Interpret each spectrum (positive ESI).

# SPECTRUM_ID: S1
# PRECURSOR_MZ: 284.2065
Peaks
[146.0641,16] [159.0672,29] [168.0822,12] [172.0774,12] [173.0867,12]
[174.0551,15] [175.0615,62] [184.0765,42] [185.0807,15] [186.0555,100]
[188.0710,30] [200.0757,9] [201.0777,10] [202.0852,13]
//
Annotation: Reads as calcium adduct ion (CaC15H32O2+). This scan alone may not settle the call. Retention time: 4.8 min.

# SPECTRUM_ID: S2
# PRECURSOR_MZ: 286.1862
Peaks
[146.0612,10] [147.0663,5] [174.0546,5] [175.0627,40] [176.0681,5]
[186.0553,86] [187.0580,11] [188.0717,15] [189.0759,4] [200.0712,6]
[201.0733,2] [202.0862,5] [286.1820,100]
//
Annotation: Reads as calcium adduct ion (CaC15H29NNa+). Retention time: 4.9 min.

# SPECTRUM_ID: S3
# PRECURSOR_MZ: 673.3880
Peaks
[129.0490,5] [169.0496,7](C8H9O4+) [211.1298,24](C10H20NaO3+) [315.1057,67] [316.1084,10]
[333.1124,6] [357.1871,10] [358.2039,8] [381.2605,78] [382.2728,10]
[503.2481,19] [527.3213,29] [528.3304,9] [673.3784,100](C32H58NaO13+ (precursor))
//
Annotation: [M+Na]+ of C32H58O13; a weak lead is Rha-Rha-C10-C10, CCCCCCCC(CC(=O)O)OC(=O)CC(CCCCCCC)OC1OC(C)C(O)C(O)C1OC1OC(C)C(O)C(O)C1O or something close to it. Likely class: Fatty Acyls. Retention time: 4.9 min.
Possible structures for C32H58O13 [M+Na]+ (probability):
- Rha-Rha-C10-C10, CCCCCCCC(CC(=O)O)OC(=O)CC(CCCCCCC)OC1OC(C)C(O)C(O)C1OC1OC(C)C(O)C(O)C1O 0.63
- CCCCCCCC(CC(=O)O)OC(=O)CC(CCCCCCC)OC1OC(C)C(O)C(OC2OC(C)C(O)C(O)C2O)C1O 0.06
- CCCCCCCC(CC(=O)O)OC(=O)CC(CCCCCCC)OC1(OC2OC(C)C(O)C(O)C2O)COC(C)C(O)C1O 0.05
- CCCCCC(C)C(CC(=O)O)OC(=O)CC(OC1OC(C)C(O)C(O)C1OC1OC(C)C(O)C(O)C1O)C(C)CCCCC 0.04
- something else 0.22

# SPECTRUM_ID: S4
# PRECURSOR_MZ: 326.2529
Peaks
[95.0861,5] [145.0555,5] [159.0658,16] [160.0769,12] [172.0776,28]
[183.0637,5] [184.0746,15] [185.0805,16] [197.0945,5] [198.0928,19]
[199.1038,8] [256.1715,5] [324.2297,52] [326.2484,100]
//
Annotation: Best ion formula, uncertain: C22H32NO+. Retention time: 5.2 min.

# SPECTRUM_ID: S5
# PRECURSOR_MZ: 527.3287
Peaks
[169.0453,9](C6H10NaO4+) [187.0592,10] [209.0806,3] [211.1315,100] [212.1294,4]
[224.0403,3] [357.1909,78] [358.1935,10] [359.1939,5] [381.2600,79](C20H38NaO5+ (loss of C6H10O4))
[382.2662,13] [383.2634,3] [425.4946,3] [458.8086,3]
//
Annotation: Likely Rha-C10-C10, CCCCCCCC(CC(=O)O)OC(=O)CC(CCCCCCC)OC1OC(C)C(O)C(O)C1O or a close isomer (C26H48O9, [M+Na]+). Retention time: 5.3 min.
Possible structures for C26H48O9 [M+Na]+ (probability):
- Rha-C10-C10, CCCCCCCC(CC(=O)O)OC(=O)CC(CCCCCCC)OC1OC(C)C(O)C(O)C1O 0.80
- something else 0.20

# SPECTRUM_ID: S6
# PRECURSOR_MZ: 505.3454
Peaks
[93.0687,3] [95.0850,5](C7H11+) [97.0660,5](C6H9O+) [107.0886,3] [111.1206,9]
[135.1168,20](C10H15+) [136.1188,4] [153.1278,100](C10H17O+) [154.1304,4] [171.1389,35](C10H19O2+)
[189.1514,2]
//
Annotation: Likely Rha-C10-C10, CCCCCCCC(CC(=O)O)OC(=O)CC(CCCCCCC)OC1OC(C)C(O)C(O)C1O or a close isomer (C26H48O9, [M+H]+). Likely class: Fatty Acyls. Retention time: 5.3 min.
Possible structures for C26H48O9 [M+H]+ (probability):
- Rha-C10-C10, CCCCCCCC(CC(=O)O)OC(=O)CC(CCCCCCC)OC1OC(C)C(O)C(O)C1O 0.80
- something else 0.20

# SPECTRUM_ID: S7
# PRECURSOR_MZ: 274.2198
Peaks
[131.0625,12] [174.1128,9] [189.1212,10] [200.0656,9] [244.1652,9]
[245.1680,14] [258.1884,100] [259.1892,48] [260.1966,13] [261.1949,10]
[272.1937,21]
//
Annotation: Best ion formula, uncertain: C18H28NO+. This scan alone may not settle the call. Retention time: 6.1 min.

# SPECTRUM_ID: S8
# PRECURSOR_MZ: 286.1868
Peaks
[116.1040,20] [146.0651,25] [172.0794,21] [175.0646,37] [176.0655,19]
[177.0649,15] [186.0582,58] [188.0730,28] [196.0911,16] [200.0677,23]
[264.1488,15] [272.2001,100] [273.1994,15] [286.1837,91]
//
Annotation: Reads as calcium adduct ion (CaC17H28N+). This scan alone may not settle the call. Retention time: 6.3 min.

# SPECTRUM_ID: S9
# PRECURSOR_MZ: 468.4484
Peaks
[102.0907,22](C5H12NO+) [116.0492,11] [123.1161,8](C9H15+) [172.1174,15] [175.1534,8]
[184.1748,11] [286.0287,8] [311.2952,100](C20H39O2+ (loss of C9H19NO)) [312.2990,24] [328.3176,28](C20H42NO2+ (loss of C9H16O))
[358.9400,9] [368.3513,97](C23H46NO2+ (loss of C6H12O)) [370.3568,8] [468.4463,28](C29H58NO3+ (precursor))
//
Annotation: [M+H]+ of C29H57NO3; a weak lead is CCCCCCCCCCCCCCCCCC(=O)OCCN1C(C)(C)CC(O)CC1(C)C or something close to it. Retention time: 6.8 min.
Possible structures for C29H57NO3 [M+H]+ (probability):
- CCCCCCCCCCCCCCCCCC(=O)OCCN1C(C)(C)CC(O)CC1(C)C 0.61
- something else 0.39

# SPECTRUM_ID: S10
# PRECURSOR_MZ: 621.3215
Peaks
[147.0188,12](C5H8O3P+) [215.1482,25] [223.0529,86] [231.0846,10] [241.0599,20](C11H14O4P+)
[241.2060,10] [271.2096,39] [279.1140,76] [297.1218,18](C15H22O4P+) [335.1780,20]
[397.0584,22](C17H19O7P2+) [453.1207,51](C21H27O7P2+ (loss of C12H24)) [509.1806,100](C25H35O7P2+ (loss of C8H16)) [510.1863,22]
//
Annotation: Best ion formula, uncertain: C33H51O7P2+. Retention time: 7.0 min.
Possible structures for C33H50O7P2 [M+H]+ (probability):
- CC(C)(C)c1ccc(OP2OCC3(CO2)COP(=O)(Oc2ccc(C(C)(C)C)cc2C(C)(C)C)OC3)c(C(C)(C)C)c1 0.28
- something else 0.72

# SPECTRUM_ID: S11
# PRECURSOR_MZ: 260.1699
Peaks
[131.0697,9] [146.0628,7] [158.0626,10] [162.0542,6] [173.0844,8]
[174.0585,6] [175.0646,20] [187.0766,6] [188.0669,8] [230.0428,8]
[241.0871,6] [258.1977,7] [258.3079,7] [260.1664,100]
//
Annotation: Reads as calcium adduct ion (CaC15H26N+). This scan alone may not settle the call. Retention time: 7.0 min.

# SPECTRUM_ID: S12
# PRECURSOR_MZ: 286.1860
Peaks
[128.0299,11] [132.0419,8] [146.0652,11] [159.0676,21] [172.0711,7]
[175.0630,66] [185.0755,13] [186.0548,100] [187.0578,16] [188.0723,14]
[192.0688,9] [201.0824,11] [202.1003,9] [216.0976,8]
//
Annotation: Reads as calcium adduct ion (CaC17H28N+). This scan alone may not settle the call. Retention time: 7.1 min.

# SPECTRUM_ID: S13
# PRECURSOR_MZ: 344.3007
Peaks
[106.0769,10] [188.0796,9] [230.1544,13](C15H20NO+ (loss of C8H18)) [232.1709,14](C15H22NO+ (loss of C8H16)) [244.1694,9](C16H22NO+ (loss of C7H16))
[245.1723,12] [274.2201,9] [287.2270,13] [314.2530,16] [316.7375,12]
[319.2153,9] [328.2645,100](C22H34NO+ (loss of CH4)) [329.2690,55] [330.2861,13]
//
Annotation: Best ion formula, uncertain: C23H38NO+. Retention time: 7.2 min.

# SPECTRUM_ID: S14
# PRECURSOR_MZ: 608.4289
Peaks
[163.1115,3](C11H15O+) [239.0930,3](C12H15O5+) [269.0940,5] [363.1928,4](C17H32O6P+) [523.2100,4]
[531.3773,4](C29H56O6P+ (loss of C2H7NO2)) [605.4365,6] [608.4215,100](C31H63NO8P+ (precursor))
//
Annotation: Best ion formula, uncertain: C31H63NO8P+. This scan alone may not settle the call. Retention time: 7.9 min.

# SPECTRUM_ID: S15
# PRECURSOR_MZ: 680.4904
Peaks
[251.0459,4](C12H12O4P+) [383.1455,12] [439.2046,47](C26H32O4P+) [440.2120,11] [495.2650,100](C30H40O4P+ (loss of C12H27N))
[496.2713,16] [497.2737,5] [551.3266,86](C34H48O4P+ (loss of C8H19N)) [552.3334,24] [553.3291,6]
[607.3912,62](C38H56O4P+ (loss of C4H11N)) [608.4005,22] [663.4589,27](C42H64O4P+ (loss of NH3)) [664.4550,9](C41H63NO4P+ (loss of CH4))
//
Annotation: [M+NH4]+ of C42H63O4P, probably Tris(2,4-di-tert-butylphenyl)phosphate, CC(C)(C)c1ccc(OP(=O)(Oc2ccc(C(C)(C)C)cc2C(C)(C)C)Oc2ccc(C(C)(C)C)cc2C(C)(C)C)c(C(C)(C)C)c1. Likely class: Organic phosphoric acids and derivatives. Retention time: 8.5 min.
Possible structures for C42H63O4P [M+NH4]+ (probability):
- Tris(2,4-di-tert-butylphenyl)phosphate, CC(C)(C)c1ccc(OP(=O)(Oc2ccc(C(C)(C)C)cc2C(C)(C)C)Oc2ccc(C(C)(C)C)cc2C(C)(C)C)c(C(C)(C)C)c1 0.84
- something else 0.16

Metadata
Species: Pseudomonas aeruginosa
Instrument: microTOF LC
Preparation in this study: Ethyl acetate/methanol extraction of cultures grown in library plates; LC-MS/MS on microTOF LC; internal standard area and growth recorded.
Extract: ethyl acetate/methanol
Genotype: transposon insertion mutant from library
Strain: PA14
Data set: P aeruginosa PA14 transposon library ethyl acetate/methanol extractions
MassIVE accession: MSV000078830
